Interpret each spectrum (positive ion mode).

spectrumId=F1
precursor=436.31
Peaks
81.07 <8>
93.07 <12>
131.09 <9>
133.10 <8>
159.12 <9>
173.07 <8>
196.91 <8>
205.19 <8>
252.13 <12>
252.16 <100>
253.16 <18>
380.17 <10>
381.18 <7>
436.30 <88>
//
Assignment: Ion C23H43NNaO5+, likely [M+Na]+ of C23H43NO5; structure open. Another ion of the same compound would help confirm this. Elutes at 4.9 min.

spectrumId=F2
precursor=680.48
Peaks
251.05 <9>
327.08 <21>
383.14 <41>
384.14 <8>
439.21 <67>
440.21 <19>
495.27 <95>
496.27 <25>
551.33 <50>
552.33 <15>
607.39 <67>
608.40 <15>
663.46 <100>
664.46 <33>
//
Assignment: [M+NH4]+ of C42H63O4P, probably Tris(2,4-di-tert-butylphenyl)phosphate, CC(C)(C)c1ccc(OP(=O)(Oc2ccc(C(C)(C)C)cc2C(C)(C)C)Oc2ccc(C(C)(C)C)cc2C(C)(C)C)c(C(C)(C)C)c1. Elutes at 6.9 min.
Possible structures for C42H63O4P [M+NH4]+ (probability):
Tris(2,4-di-tert-butylphenyl)phosphate, CC(C)(C)c1ccc(OP(=O)(Oc2ccc(C(C)(C)C)cc2C(C)(C)C)Oc2ccc(C(C)(C)C)cc2C(C)(C)C)c(C(C)(C)C)c1 (0.85)
not listed (0.15)

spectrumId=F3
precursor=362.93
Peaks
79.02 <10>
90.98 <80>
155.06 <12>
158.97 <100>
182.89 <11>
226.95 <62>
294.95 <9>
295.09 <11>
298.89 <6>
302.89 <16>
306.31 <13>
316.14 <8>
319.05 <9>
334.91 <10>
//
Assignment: Reads as inorganic or metal-containing ion. Elutes at 6.9 min.

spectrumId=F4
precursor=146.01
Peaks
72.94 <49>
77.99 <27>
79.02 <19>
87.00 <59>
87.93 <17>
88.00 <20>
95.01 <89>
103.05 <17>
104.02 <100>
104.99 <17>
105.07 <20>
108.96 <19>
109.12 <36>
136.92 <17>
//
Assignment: Reads as inorganic or metal-containing ion. A better scan would help confirm this. Elutes at 4.1 min.

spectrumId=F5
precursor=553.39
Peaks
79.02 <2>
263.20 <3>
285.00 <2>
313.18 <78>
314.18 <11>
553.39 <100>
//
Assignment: [M+Na]+ of C30H58O5S; a weak lead is CCCCCCCCCCCCOC(=O)CCSCCC(=O)OCCCCCCC(O)CCCCC or something close to it. Another ion of the same compound would help confirm this. Elutes at 5.8 min.

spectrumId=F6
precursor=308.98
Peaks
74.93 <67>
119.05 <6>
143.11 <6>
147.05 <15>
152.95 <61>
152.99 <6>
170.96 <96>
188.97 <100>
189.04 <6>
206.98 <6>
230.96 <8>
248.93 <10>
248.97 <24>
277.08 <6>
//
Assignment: Reads as inorganic or metal-containing ion. Elutes at 2.5 min.

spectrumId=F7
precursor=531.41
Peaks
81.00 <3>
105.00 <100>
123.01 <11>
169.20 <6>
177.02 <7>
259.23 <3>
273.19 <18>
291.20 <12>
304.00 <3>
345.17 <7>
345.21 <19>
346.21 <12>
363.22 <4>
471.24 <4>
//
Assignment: [M+H]+ of C30H58O5S; a weak lead is CCCCCCCCCCCCOC(=O)CCSCCC(=O)OCCCCCCC(O)CCCCC or something close to it. Elutes at 5.8 min.
Possible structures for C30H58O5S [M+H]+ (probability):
Didodecyl 3,3'-sulphinylbispropionate, CCCCCCCCCCCCOC(=O)CC[S+]([O-])CCC(=O)OCCCCCCCCCCCC (0.15)
CCCCCCCCCCCCOC(=O)CCSCCC(=O)OCCCCCCC(O)CCCCC (0.10)
CCCCCCCCCCCCOC(=O)CCSCC(O)C(=O)OCCCCCCCCCCCC (0.10)
not listed (0.65)

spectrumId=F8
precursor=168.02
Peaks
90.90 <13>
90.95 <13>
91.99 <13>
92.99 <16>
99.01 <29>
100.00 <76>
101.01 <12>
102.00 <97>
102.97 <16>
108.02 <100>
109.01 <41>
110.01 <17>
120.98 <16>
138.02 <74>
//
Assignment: Likely magnesium adduct ion: MgC5H8N2OS+. Elutes at 3.7 min.

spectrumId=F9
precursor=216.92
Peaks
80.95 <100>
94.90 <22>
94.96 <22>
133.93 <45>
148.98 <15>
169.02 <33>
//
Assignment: Ion formula probably C5H4Cl3O3+. A better scan would help confirm this. Elutes at 6.5 min.

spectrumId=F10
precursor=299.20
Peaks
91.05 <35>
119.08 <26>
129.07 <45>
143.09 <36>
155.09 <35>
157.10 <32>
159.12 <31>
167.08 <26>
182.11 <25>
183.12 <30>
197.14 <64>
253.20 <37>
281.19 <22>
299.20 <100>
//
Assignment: Ion formula probably C20H27O2+. A better scan would help confirm this. Elutes at 3.9 min.

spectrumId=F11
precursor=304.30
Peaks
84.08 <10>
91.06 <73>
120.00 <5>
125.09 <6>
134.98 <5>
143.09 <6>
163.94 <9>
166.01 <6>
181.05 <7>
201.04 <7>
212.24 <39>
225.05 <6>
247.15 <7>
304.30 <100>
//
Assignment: The ion is C21H38N+. A better scan would help confirm this. Elutes at 3.7 min.

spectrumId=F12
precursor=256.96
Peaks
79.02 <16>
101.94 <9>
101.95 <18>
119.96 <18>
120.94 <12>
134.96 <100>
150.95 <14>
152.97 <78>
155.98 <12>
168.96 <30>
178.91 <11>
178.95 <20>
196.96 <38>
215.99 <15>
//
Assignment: Reads as inorganic or metal-containing ion. A better scan would help confirm this. Elutes at 2.4 min.

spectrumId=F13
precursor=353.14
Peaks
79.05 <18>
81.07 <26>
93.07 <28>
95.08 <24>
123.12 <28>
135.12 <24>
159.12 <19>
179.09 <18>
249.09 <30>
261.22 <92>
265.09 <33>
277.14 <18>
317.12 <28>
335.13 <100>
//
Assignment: Ion formula probably C21H21O5+. A better scan would help confirm this. Elutes at 3.7 min.
Possible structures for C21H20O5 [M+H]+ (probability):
Glyurallin A, COc1c(CC=C(C)C)c(O)cc2c1-c1oc3cc(O)ccc3c1CO2 (0.04)
Gancaonin G, COc1cc2occ(-c3ccc(O)cc3)c(=O)c2c(O)c1CC=C(C)C (0.04)
COc1cc(O)c2c(=O)c(-c3ccc(O)cc3)coc2c1CC=C(C)C (0.03)
not listed (0.89)

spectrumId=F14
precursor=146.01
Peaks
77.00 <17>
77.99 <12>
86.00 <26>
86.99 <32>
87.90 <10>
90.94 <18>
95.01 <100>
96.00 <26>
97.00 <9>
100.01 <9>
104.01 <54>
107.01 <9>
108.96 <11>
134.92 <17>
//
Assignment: Reads as inorganic or metal-containing ion. A better scan would help confirm this. Elutes at 3.1 min.

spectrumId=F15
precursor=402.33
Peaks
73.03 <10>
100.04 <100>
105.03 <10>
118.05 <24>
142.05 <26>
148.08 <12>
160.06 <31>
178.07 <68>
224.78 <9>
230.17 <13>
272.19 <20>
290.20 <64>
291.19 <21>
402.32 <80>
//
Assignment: Tentatively CCCCC(CC)COC(=O)CCN(O)CCC(=O)OCC(CC)CCCC (C22H43NO5, [M+H]+). Elutes at 4.7 min.
Possible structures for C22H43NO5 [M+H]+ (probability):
CCCCC(CC)COC(=O)CCN(O)CCC(=O)OCC(CC)CCCC (0.65)
not listed (0.35)

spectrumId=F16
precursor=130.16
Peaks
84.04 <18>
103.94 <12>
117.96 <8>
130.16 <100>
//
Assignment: Ion formula probably C8H20N+. Elutes at 6.2 min.

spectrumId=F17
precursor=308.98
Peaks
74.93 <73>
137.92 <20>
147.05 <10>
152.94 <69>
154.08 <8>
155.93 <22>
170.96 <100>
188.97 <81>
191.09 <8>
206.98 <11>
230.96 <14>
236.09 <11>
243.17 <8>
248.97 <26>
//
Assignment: Reads as inorganic or metal-containing ion. Elutes at 3.5 min.

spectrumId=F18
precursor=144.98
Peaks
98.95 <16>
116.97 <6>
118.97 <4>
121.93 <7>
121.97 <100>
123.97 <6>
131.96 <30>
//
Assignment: Likely chromium adduct ion: CrC2H7NO3+. A better scan would help confirm this. Elutes at 6.9 min.

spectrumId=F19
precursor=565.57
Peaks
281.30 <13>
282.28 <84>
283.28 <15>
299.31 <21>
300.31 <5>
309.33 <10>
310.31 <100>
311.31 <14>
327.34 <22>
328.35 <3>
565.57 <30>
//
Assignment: [M+H]+ of C36H72N2O2; probably N-[2-(hexadecanoylamino)ethyl]octadecanamide, CCCCCCCCCCCCCCCCCC(=O)NCCNC(=O)CCCCCCCCCCCCCCC or a near isomer. Class: Fatty Acyls. Elutes at 5.6 min.
Possible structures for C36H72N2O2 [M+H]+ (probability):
N-[2-(hexadecanoylamino)ethyl]octadecanamide, CCCCCCCCCCCCCCCCCC(=O)NCCNC(=O)CCCCCCCCCCCCCCC (0.73)
not listed (0.27)

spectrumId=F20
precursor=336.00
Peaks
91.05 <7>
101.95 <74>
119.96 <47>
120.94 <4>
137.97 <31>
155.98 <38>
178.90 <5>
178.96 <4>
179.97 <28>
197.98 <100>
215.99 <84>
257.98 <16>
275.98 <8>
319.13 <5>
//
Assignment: Reads as inorganic or metal-containing ion. Elutes at 3.1 min.

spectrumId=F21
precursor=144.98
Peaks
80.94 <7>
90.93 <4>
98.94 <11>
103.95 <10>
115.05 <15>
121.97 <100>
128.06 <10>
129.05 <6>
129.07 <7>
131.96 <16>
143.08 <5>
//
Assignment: Ion formula probably C5H2N2NaS+. A better scan would help confirm this. Elutes at 5.2 min.

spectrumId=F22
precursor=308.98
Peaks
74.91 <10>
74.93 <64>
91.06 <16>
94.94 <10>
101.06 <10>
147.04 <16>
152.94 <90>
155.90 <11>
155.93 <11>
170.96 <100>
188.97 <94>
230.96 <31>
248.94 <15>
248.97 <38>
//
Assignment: Reads as inorganic or metal-containing ion. Elutes at 3.0 min.

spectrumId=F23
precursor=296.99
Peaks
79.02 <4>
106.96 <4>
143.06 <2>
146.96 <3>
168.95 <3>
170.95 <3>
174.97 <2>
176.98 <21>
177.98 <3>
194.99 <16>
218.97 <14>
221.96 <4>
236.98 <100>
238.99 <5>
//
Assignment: Reads as inorganic or metal-containing ion. Elutes at 2.3 min.

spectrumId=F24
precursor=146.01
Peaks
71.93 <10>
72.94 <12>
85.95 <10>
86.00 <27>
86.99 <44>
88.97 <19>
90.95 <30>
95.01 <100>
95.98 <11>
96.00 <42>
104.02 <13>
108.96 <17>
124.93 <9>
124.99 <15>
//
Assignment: Reads as inorganic or metal-containing ion. A better scan would help confirm this. Elutes at 2.3 min.

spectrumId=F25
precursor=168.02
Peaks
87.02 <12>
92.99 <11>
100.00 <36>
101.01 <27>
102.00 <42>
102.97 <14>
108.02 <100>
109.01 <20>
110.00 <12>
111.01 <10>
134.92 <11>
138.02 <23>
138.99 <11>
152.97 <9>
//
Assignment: Likely magnesium adduct ion: MgC5H8N2OS+. Elutes at 2.7 min.

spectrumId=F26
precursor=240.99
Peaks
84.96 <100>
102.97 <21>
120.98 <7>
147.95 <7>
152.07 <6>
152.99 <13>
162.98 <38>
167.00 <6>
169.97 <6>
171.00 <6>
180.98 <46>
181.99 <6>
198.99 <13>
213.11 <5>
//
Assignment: Reads as inorganic or metal-containing ion. Elutes at 2.5 min.

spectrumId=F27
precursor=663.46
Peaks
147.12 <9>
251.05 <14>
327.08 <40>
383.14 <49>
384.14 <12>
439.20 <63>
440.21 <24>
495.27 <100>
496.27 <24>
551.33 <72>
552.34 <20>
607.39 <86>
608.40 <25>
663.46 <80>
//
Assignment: [M+H]+ of C42H63O4P, probably Tris(2,4-di-tert-butylphenyl)phosphate, CC(C)(C)c1ccc(OP(=O)(Oc2ccc(C(C)(C)C)cc2C(C)(C)C)Oc2ccc(C(C)(C)C)cc2C(C)(C)C)c(C(C)(C)C)c1. Class: Organic phosphoric acids and derivatives. Elutes at 6.9 min.
Possible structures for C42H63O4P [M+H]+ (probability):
Tris(2,4-di-tert-butylphenyl)phosphate, CC(C)(C)c1ccc(OP(=O)(Oc2ccc(C(C)(C)C)cc2C(C)(C)C)Oc2ccc(C(C)(C)C)cc2C(C)(C)C)c(C(C)(C)C)c1 (0.83)
not listed (0.17)

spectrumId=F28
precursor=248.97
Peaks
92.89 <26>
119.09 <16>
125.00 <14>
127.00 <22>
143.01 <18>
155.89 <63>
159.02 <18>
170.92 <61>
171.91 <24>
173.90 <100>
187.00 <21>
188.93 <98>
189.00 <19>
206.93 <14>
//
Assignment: Reads as inorganic or metal-containing ion. A better scan would help confirm this. Elutes at 3.1 min.

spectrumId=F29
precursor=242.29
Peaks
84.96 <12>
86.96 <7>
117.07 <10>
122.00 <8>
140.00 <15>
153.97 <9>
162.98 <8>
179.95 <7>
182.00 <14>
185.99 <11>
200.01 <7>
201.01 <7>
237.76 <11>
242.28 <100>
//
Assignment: Ion formula probably C16H36N+. A better scan would help confirm this. Elutes at 3.8 min.

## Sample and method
Instrument: Maxis II HD Bruker q-TOF
Study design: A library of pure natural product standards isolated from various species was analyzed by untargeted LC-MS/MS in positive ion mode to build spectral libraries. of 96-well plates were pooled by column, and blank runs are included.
Run type: standard
Project: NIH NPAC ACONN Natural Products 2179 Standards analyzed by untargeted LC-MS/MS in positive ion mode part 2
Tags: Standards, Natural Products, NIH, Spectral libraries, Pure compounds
